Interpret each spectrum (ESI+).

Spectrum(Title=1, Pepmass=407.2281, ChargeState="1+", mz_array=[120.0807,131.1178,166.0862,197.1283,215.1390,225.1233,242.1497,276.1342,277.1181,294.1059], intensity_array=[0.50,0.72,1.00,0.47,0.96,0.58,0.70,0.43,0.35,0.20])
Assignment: Likely formula C20H30N4O5 ([M+H]+, ion C20H31N4O5+). Observed at 2.7 min.
Structure candidates for C20H30N4O5 [M+H]+, most likely first: Gln-Ile-Phe, CCC(C)C(NC(=O)C(N)CCC(N)=O)C(=O)NC(Cc1ccccc1)C(=O)O (0.10); Gln-Leu-Phe, CC(C)CC(NC(=O)C(N)CCC(N)=O)C(=O)NC(Cc1ccccc1)C(=O)O (0.09); Leu-Gln-Phe, CC(C)CC(N)C(=O)NC(CCC(N)=O)C(=O)NC(Cc1ccccc1)C(=O)O (0.08); Ile-Gln-Phe, CCC(C)C(N)C(=O)NC(CCC(N)=O)C(=O)NC(Cc1ccccc1)C(=O)O (0.06); something else (0.67)
Fragment ions: 120.0807: C8H10N+; 131.1178: C6H15N2O+; 166.0862: C9H12NO2+; 197.1283: C10H17N2O2+; 215.1390: C10H19N2O3+; 225.1233: C11H17N2O3+; 242.1497: C11H20N3O3+; 276.1342: C14H18N3O3+; 277.1181: C14H17N2O4+

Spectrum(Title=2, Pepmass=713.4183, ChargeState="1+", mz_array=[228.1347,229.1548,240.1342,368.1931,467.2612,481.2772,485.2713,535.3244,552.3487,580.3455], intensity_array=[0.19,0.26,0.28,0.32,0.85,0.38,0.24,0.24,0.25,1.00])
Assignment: Formula: undetermined. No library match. Observed at 2.9 min.

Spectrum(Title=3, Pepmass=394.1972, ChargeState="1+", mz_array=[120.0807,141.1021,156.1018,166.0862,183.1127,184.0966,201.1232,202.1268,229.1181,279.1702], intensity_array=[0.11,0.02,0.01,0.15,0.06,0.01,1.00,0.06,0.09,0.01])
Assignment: Tentatively Asp-Ile-Phe, CCC(C)C(NC(=O)C(N)CC(=O)O)C(=O)NC(Cc1ccccc1)C(=O)O or a related isomer (C19H27N3O6, [M+H]+). Observed at 3.1 min.
Structure candidates for C19H27N3O6 [M+H]+, most likely first: Asp-Ile-Phe, CCC(C)C(NC(=O)C(N)CC(=O)O)C(=O)NC(Cc1ccccc1)C(=O)O (0.51); Asp-Leu-Phe, CC(C)CC(NC(=O)C(N)CC(=O)O)C(=O)NC(Cc1ccccc1)C(=O)O (0.07); something else (0.42)
Fragment ions: 120.0807: C8H10N+; 166.0862: C9H12NO2+; 183.1127: C9H15N2O2+; 201.1232: C9H17N2O3+; 229.1181: C10H17N2O4+

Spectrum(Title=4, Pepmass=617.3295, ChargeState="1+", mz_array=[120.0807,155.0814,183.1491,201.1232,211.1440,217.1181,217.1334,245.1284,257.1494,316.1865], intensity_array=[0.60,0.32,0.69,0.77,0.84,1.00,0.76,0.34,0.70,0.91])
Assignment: Likely formula C30H44N6O8 ([M+H]+, ion C30H45N6O8+). This scan alone may not settle the call. Observed at 3.1 min.
Structure candidates for C30H44N6O8 [M+H]+, most likely first: CC(C)CC(NC(=O)C1CCCN1C(=O)C(Cc1ccccc1)NC(=O)C1CCCN1C(=O)CN)C(=O)NC(CO)C(=O)O (in silico) (0.07); CCC(C)C(NC(=O)C1CCCN1C(=O)C(Cc1ccccc1)NC(=O)C1CCCN1C(=O)CN)C(=O)NC(CO)C(=O)O (in silico) (0.06); something else (0.87)
Fragment ions: 120.0807: C8H10N+; 155.0814: C7H11N2O2+; 183.1491: C10H19N2O+; 201.1232: C9H17N2O3+; 211.1440: C11H19N2O2+; 217.1181: C9H17N2O4+; 217.1334: C13H17N2O+; 245.1284: C14H17N2O2+; 257.1494: C12H21N2O4+; 316.1865: C14H26N3O5+

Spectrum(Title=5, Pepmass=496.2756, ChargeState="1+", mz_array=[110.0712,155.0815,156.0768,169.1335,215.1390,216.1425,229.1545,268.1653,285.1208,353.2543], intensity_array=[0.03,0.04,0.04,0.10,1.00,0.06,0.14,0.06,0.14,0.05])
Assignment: Ion formula probably C23H38N5O7+. Observed at 3.1 min.
Fragment ions: 155.0815: C7H11N2O2+; 156.0768: C6H10N3O2+; 169.1335: C9H17N2O+; 215.1390: C10H19N2O3+; 229.1545: C11H21N2O3+; 268.1653: C13H22N3O3+

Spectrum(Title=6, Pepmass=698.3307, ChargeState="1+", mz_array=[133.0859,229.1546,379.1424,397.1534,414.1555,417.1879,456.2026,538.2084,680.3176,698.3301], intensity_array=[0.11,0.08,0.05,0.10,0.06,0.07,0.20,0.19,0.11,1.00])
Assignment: Losses from the precursor: H2O to 680.3176. Formula: undetermined. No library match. Observed at 3.2 min.

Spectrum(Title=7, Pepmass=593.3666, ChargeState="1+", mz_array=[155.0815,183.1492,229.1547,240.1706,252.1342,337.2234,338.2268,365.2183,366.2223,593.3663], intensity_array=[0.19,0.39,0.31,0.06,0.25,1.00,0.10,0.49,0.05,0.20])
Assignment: Ion formula probably C29H49N6O7+. Observed at 3.3 min.
Fragment ions: 155.0815: C7H11N2O2+; 183.1492: C10H19N2O+; 229.1547: C11H21N2O3+; 240.1706: C12H22N3O2+; 252.1342: C12H18N3O3+; 365.2183: C18H29N4O4+; 593.3663: precursor

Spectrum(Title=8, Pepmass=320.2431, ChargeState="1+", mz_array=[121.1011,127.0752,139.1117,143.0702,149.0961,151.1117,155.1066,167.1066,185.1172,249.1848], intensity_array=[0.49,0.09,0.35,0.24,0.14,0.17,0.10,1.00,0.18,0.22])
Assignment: Tentatively the lipid FA 16:1;O3 (C16H30O5, [M+NH4]+). Observed at 4.1 min.
Fragment ions: 121.1011: C9H13+; 127.0752: C7H11O2+; 139.1117: C9H15O+; 143.0702: C7H11O3+; 149.0961: C10H13O+; 151.1117: C10H15O+; 155.1066: C9H15O2+; 167.1066: C10H15O2+; 249.1848: C16H25O2+ loss of H9NO3

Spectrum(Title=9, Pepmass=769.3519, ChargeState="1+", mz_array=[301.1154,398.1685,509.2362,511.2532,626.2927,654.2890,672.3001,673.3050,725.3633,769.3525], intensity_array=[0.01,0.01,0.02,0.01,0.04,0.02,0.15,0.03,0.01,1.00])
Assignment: Likely formula C39H50N6O9 ([M+Na]+, ion C39H50N6NaO9+). Observed at 4.3 min.

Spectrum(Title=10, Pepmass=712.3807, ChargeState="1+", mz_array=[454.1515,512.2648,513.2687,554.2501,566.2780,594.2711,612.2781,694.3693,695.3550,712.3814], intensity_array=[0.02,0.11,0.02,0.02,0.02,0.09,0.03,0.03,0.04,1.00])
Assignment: Losses from the precursor: NH3 to 695.3550, H2O to 694.3693. Formula candidates: C38H54N3O10+, score 0.83. If right, neutral C38H53N3O10, [M+H]+. Assuming C38H54N3O10+: peaks explained: 695.3550 C38H51N2O10+, 694.3693 C38H52N3O9+, 612.2781 C33H42NO10+, 594.2711 C33H40NO9+, 554.2501 C29H36N3O8+, 512.2648 C29H38NO7+, 454.1515 C24H24NO8+. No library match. Observed at 4.4 min.

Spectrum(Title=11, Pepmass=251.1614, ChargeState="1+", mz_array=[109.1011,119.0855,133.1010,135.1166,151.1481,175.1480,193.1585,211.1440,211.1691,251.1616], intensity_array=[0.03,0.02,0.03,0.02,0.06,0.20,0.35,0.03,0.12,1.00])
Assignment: By mass alone: 151.1481 C11H19+, 109.1011 C8H13+. Formula: undetermined. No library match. Observed at 4.5 min.

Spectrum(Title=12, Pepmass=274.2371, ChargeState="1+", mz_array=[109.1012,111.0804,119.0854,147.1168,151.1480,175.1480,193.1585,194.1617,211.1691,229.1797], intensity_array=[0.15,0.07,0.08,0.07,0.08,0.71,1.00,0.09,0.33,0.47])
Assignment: Likely formula C15H28O3 ([M+NH4]+, ion C15H32NO3+). Observed at 4.7 min.
Structure candidates for C15H28O3 [M+NH4]+, most likely first: CCOC(=O)CCCCCCCCCCC(C)=O (in silico) (0.12); something else (0.88)
Fragment ions: 109.1012: C8H13+; 111.0804: C7H11O+; 119.0854: C9H11+; 147.1168: C11H15+; 175.1480: C13H19+ loss of C2H13NO3; 193.1585: C13H21O+ loss of C2H11NO2; 211.1691: C13H23O2+ loss of C2H9NO; 229.1797: C13H25O3+ loss of C2H7N

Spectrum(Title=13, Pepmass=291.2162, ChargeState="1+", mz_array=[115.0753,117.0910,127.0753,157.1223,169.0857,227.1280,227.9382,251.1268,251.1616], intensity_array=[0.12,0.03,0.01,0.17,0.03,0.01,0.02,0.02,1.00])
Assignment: Ion formula C15H31O5+; adduct and structure open. This scan alone may not settle the call. Much of the strong signal is not assigned to this ion. Observed at 4.7 min.

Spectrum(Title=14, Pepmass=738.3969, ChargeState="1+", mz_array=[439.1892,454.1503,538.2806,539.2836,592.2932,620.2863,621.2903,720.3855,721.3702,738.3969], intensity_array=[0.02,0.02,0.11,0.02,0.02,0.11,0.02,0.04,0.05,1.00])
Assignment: Losses from the precursor: NH3 to 721.3702, H2O to 720.3855. Formula: undetermined. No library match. Observed at 4.9 min.

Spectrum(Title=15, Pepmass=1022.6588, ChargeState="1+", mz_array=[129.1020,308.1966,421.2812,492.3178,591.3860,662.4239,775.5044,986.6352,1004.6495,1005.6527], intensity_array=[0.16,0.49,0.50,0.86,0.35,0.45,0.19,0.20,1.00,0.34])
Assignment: Losses from the precursor: H2O to 1004.6495, 2 H2O to 986.6352. Formula: undetermined. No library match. Observed at 5.1 min.

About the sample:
Organism: Streptomyces sp.
Instrument: Q Exactive
Study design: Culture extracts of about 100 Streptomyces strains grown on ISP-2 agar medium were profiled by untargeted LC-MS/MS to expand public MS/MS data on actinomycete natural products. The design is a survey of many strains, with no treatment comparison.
Run details: time: 14 days; method: C18 reversed phase, positive mode DDA, Q Exactive; extract: methanol; medium: ISP-2 agar; material: culture extract
Project: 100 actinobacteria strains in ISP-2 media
